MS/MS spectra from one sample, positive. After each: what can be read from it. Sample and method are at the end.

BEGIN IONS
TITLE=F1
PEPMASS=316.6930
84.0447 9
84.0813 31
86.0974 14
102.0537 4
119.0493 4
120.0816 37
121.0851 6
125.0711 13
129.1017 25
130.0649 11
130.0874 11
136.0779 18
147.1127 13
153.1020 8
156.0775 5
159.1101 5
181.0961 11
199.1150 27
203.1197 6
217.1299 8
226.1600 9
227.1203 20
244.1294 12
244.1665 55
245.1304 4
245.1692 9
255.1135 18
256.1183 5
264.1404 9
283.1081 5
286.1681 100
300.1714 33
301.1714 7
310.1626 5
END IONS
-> By mass alone: 86.0974 C5H12N+, 84.0813 C5H10N+, 84.0447 C4H6NO+. Elutes at 125 s.

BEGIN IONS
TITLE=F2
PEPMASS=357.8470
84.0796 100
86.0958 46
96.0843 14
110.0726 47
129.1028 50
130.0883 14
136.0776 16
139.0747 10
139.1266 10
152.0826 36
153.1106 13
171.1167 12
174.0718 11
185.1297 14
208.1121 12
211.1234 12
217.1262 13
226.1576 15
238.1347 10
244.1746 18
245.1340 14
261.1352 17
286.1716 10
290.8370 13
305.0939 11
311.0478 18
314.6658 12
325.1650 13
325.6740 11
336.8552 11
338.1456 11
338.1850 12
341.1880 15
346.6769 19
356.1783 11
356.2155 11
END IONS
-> By mass alone: 86.0958 C5H12N+, 84.0796 C5H10N+. Elutes at 125 s.

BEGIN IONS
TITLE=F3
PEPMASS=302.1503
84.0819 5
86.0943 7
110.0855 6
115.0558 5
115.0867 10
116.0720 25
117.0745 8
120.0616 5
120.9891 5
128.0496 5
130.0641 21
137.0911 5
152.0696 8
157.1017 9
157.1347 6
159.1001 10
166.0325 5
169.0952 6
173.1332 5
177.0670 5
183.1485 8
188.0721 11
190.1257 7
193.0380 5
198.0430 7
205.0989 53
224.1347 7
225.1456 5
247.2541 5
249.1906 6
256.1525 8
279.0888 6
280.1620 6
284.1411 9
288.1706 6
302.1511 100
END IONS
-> Best ion formula, uncertain: C16H20N3O3+. Elutes at 122 s.

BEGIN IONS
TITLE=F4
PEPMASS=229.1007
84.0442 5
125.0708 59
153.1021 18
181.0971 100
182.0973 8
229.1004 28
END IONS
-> [M+H]+ of C10H16N2O2S; a weak lead is cyclo(methionylpropyl), CSCCC1NC(=O)C2CCCN2C1=O or something close to it. Estimated probability 0.59. Elutes at 120 s.
Possible structures for C10H16N2O2S [M+H]+ (probability): cyclo(methionylpropyl), CSCCC1NC(=O)C2CCCN2C1=O 0.59 | not listed 0.41
Annotated peaks: m/z 84.0442 C4H6NO+ | m/z 125.0708 C6H9N2O+ | m/z 153.1021 C8H13N2O+ loss of C2H4OS | m/z 181.0971 C9H13N2O2+ loss of CH4S | m/z 229.1004 C10H17N2O2S+ (precursor)

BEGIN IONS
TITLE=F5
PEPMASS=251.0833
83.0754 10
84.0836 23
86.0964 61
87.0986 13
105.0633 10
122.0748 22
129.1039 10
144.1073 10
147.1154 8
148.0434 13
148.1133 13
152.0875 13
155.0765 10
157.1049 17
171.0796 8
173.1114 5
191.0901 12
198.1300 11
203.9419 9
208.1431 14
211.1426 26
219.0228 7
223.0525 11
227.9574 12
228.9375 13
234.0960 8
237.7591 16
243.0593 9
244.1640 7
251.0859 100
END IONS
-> Precursor loses C2H4 to 223.0525. By mass alone: 86.0964 C5H12N+. Elutes at 123 s.

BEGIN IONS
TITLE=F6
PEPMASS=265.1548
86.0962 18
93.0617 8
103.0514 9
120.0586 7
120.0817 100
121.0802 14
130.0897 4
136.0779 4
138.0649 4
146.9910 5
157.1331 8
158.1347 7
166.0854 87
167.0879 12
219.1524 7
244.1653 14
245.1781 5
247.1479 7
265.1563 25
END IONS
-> Ion C14H21N2O3+, likely [M+H]+ of C14H20N2O3; structure open. A better scan would help confirm this. Estimated probability 0.79. Elutes at 120 s.
Annotated peaks: m/z 86.0962 C5H12N+ | m/z 103.0514 C3H7N2O2+ | m/z 120.0817 C8H10N+ | m/z 157.1331 C8H17N2O+ | m/z 166.0854 C9H12NO2+ loss of C5H9NO | m/z 265.1563 C14H21N2O3+ (precursor)

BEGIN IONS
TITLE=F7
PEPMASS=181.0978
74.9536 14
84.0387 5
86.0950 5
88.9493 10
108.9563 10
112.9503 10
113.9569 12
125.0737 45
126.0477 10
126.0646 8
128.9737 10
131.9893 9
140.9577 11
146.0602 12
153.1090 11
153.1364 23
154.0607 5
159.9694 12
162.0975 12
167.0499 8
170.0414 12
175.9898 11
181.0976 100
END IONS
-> The ion is C9H13N2O2+. A better scan would help confirm this. Much of the strong signal is not assigned to this ion. Elutes at 123 s.

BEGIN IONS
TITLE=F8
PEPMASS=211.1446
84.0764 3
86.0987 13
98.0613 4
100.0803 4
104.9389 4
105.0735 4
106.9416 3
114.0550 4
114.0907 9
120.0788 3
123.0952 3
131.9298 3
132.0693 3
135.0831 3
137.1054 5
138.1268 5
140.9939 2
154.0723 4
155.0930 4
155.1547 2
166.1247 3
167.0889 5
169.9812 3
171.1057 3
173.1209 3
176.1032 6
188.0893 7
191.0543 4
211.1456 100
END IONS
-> Best ion formula, uncertain: C11H19N2O2+. Elutes at 127 s.

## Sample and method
Species named by the depositors: Escherichia coli
Instrument: maXis 4G
Material: culture supernatant
Extract: solid-phase extraction, methanol eluate
Medium: tryptic soy broth
Data set: AMG Bloom Attack
Repository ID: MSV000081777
